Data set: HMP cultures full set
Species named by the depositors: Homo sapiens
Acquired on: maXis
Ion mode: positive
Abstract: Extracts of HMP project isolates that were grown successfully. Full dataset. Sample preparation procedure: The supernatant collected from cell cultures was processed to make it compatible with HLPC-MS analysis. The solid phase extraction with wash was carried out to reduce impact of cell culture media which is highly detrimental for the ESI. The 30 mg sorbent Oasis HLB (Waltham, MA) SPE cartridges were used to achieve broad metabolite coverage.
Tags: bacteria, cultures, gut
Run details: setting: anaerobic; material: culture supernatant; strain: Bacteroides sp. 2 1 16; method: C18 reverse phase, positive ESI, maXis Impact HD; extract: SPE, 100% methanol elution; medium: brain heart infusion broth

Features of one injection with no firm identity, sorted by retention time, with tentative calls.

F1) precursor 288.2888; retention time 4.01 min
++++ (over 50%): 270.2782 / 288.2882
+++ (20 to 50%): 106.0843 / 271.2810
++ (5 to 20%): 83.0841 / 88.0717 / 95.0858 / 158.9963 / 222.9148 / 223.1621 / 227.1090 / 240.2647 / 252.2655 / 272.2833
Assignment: The ion is C17H38NO2+.
Possible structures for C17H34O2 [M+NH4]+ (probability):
Methyl hexadecanoate, CCCCCCCCCCCCCCCC(=O)OC, p=0.26
FA 17:0, CCCCCCCCCCCCCCCCC(=O)O, p=0.09
not listed, p=0.65
Peaks:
m/z 83.0841 C6H11+
m/z 95.0858 C7H11+
m/z 270.2782 C17H36NO+ loss of H2O
m/z 288.2882 precursor

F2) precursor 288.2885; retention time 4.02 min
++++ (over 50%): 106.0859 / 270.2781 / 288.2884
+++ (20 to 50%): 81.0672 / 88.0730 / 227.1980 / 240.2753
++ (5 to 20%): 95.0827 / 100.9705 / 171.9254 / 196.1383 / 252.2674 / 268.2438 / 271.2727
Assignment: Tentative composition C17H38NO2+.
Possible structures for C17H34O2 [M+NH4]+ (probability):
FA 17:0, CCCCCCCCCCCCCCCCC(=O)O, p=0.22
Methyl hexadecanoate, CCCCCCCCCCCCCCCC(=O)OC, p=0.12
not listed, p=0.66
Peaks:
m/z 106.0859 C4H12NO2+
m/z 252.2674 C17H34N+ loss of 2 H2O
m/z 270.2781 C17H36NO+ loss of H2O
m/z 288.2884 precursor

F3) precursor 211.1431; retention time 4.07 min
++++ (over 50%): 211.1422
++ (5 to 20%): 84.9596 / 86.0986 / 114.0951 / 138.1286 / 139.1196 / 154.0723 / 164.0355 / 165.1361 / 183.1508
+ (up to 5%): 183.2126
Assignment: The ion is C11H19N2O2+.

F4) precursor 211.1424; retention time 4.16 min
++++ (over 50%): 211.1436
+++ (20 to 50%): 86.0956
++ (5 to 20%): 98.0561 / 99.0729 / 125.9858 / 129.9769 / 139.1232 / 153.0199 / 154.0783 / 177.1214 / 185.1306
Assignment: Tentative composition C11H19N2O2+. A better scan would help confirm this.

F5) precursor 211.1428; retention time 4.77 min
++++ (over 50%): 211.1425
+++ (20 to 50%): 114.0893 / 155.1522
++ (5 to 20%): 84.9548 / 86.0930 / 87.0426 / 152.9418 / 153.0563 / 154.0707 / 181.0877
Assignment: The ion is C11H19N2O2+. A better scan would help confirm this.

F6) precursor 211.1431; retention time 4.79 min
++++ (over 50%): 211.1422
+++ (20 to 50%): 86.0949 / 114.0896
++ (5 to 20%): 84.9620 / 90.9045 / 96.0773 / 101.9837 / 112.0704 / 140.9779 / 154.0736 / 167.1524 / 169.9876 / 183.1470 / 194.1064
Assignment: The ion is C11H19N2O2+. A better scan would help confirm this.

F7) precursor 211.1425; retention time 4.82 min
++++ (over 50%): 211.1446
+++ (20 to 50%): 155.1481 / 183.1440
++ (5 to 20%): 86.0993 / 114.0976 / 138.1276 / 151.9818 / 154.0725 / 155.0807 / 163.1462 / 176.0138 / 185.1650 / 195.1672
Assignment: The ion is C11H19N2O2+. A better scan would help confirm this.

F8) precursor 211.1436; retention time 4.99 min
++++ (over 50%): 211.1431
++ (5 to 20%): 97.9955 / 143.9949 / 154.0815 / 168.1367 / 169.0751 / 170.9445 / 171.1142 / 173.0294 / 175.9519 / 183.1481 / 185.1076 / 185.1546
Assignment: C11H19N2O2+; most likely C11H18N2O2 as [M+H]+. No structure assigned.

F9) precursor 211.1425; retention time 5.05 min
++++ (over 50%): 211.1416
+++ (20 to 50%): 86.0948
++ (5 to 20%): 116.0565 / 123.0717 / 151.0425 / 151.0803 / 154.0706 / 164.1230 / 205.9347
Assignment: The ion is C11H19N2O2+. A better scan would help confirm this.

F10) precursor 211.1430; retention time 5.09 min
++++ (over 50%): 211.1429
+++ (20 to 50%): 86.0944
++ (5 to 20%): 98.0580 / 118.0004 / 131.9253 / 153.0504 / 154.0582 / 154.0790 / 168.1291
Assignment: The ion is C11H19N2O2+. A better scan would help confirm this.

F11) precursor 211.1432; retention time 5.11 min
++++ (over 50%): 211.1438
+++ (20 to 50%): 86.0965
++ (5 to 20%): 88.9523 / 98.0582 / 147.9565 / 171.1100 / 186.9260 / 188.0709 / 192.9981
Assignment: The ion is C11H19N2O2+. A better scan would help confirm this.

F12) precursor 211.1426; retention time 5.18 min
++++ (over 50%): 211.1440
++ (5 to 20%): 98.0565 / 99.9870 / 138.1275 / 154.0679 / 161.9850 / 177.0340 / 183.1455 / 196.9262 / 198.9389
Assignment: Tentative composition C11H19N2O2+.

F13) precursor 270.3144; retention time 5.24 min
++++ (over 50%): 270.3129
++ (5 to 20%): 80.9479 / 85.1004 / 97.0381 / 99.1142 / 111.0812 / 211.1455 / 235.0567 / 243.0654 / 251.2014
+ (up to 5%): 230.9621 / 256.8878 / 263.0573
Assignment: The ion is C18H40N+.

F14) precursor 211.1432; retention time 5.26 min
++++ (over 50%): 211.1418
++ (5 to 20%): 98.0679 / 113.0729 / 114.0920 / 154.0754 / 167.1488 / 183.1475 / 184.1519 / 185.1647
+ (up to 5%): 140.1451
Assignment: [M+H]+ of C11H18N2O2; a weak lead is Cyclo(proline-leucine), CC(C)CC1NC(=O)C2CCCN2C1=O or something close to it.

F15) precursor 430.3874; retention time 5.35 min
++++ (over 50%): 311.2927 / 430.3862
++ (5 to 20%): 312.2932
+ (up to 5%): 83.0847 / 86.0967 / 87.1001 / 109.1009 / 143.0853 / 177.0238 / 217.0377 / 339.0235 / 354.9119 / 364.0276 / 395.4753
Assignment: The ion is C25H52NO4+. A better scan would help confirm this.
Possible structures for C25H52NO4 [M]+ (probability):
bis(2-hydroxyethyl)-methyl-(2-octadecanoyloxyethyl)azanium, CCCCCCCCCCCCCCCCCC(=O)OCC[N+](C)(CCO)CCO, p=0.35
not listed, p=0.65
Peaks:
m/z 83.0847 C6H11+
m/z 109.1009 C8H13+
m/z 311.2927 C20H39O2+
m/z 430.3862 precursor
